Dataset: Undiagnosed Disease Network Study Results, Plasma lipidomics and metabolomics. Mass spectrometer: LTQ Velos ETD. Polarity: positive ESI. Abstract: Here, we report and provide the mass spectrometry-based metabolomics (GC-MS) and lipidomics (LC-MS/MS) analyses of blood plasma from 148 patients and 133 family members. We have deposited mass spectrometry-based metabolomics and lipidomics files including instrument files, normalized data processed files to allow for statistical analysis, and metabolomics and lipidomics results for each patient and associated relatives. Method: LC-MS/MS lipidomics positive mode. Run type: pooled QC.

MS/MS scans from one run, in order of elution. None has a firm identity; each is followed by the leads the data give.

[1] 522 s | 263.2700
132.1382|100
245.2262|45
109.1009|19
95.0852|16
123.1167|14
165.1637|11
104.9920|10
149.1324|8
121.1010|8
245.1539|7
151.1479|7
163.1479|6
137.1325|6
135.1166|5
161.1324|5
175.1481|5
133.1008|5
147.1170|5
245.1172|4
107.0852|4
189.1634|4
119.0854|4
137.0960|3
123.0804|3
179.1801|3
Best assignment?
The ion at 132.1382 would be the monomer if this is a proton-bound dimer. Small ions: 132.1382 C7H18NO+.

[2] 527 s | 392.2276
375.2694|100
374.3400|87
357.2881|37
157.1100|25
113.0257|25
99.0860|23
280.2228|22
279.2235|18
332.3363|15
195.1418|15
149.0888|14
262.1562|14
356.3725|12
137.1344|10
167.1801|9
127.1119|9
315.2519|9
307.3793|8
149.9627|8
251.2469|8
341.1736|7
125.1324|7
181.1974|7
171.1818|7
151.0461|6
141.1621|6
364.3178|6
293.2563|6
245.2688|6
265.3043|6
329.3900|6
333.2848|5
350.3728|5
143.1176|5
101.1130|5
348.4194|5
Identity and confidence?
Best ion formula, uncertain: C18H34NO8+. A better scan would help confirm this.

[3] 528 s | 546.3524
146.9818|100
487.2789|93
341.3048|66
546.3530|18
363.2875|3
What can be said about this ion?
Likely the lipid LPC 18:0 (C26H54NO7P, [M+Na]+).
Peak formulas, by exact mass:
- m/z 546.3530 C26H54NNaO7P+ precursor
- m/z 487.2789 C23H45NaO7P+ (loss of C3H9N)
- m/z 341.3048 C21H41O3+
- m/z 146.9818 C2H5NaO4P+

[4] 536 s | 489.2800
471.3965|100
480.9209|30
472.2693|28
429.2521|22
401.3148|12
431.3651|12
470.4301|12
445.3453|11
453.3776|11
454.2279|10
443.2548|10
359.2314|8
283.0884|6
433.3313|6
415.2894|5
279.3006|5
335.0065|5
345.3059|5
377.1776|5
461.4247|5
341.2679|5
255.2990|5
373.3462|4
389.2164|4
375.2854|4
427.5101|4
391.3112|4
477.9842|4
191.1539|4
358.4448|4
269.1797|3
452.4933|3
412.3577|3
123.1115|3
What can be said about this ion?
Best ion formula, uncertain: C26H42NaO7+. A better scan would help confirm this. Much of the strong signal is not assigned to this ion.

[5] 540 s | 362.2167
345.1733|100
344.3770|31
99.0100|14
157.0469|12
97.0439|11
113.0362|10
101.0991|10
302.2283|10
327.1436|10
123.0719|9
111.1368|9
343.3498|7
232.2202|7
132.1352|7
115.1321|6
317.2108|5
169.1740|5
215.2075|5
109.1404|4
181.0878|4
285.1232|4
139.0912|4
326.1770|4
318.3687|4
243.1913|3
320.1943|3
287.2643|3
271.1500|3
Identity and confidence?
Ion formula C17H32NO7+; adduct and structure open. A better scan would help confirm this.

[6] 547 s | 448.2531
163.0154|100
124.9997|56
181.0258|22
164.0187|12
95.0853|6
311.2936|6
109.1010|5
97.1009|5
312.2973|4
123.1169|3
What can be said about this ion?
Small ions: 109.1010 C8H13+, 95.0853 C7H11+.

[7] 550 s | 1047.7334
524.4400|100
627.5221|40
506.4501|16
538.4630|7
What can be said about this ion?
Ion formula C52H109N2O14P2+; adduct and structure open. A better scan would help confirm this. Much of the strong signal is not assigned to this ion.

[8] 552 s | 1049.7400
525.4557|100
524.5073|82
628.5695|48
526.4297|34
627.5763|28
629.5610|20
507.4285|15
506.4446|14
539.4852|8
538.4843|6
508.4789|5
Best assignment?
Ion formula C52H109N2O14P2+; adduct and structure open. What was isolated is the M+2 isotope of that ion.

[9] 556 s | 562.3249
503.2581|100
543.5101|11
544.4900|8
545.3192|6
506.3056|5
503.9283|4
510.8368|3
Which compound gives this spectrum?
Best ion formula, uncertain: C26H54KNO7P+. A better scan would help confirm this.

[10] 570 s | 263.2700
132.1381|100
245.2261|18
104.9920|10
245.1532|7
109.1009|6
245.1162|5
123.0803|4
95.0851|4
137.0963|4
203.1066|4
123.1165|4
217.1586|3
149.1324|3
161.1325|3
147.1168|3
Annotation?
Best ion formula, uncertain: C14H35N2O2+.
Peak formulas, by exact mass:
- m/z 132.1381 C7H18NO+
- m/z 109.1009 C8H13+

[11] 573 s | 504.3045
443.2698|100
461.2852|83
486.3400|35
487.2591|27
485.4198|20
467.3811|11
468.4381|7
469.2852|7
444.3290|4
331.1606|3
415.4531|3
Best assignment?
Ion formula C23H48NNaO7P+; adduct and structure open. A better scan would help confirm this.

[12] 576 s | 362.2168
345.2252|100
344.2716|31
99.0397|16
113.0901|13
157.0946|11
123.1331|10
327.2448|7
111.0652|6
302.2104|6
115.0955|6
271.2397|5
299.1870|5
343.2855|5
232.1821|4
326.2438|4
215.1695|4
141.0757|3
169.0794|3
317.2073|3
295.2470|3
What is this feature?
Ion formula C17H32NO7+; adduct and structure open. A better scan would help confirm this.

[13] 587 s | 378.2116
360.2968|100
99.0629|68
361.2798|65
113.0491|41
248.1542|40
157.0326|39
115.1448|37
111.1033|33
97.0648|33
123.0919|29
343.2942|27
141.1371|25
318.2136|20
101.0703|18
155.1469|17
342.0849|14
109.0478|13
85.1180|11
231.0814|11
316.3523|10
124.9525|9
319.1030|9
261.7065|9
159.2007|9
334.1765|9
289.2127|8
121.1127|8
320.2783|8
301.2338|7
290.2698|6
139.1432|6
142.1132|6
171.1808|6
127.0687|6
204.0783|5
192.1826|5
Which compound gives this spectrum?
Small ions: 123.0919 C7H11N2+, 97.0648 C6H9O+.

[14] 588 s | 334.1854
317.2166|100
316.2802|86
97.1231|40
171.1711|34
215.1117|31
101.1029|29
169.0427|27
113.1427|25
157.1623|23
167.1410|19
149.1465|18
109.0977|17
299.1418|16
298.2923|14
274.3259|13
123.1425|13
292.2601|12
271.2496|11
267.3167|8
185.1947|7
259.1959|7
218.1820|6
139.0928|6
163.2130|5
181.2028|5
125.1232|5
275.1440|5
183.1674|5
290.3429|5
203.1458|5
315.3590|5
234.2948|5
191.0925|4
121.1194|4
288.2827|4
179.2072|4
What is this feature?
Ion formula C15H28NO7+; adduct and structure open. A better scan would help confirm this. Much of the strong signal is not assigned to this ion.

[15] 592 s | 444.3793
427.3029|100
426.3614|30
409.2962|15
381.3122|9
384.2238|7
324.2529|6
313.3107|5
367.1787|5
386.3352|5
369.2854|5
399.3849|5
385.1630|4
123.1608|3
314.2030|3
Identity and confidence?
Reads as siloxane background ion. A better scan would help confirm this.

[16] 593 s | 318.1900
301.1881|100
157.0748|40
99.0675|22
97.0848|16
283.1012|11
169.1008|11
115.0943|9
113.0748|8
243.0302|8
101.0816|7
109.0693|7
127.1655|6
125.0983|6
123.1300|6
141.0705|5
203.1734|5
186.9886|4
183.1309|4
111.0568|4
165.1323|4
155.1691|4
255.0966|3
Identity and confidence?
Ion formula C15H28NO6+; adduct and structure open. A better scan would help confirm this.
Peak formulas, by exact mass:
- m/z 169.1008 C13H13+
- m/z 141.0705 C11H9+
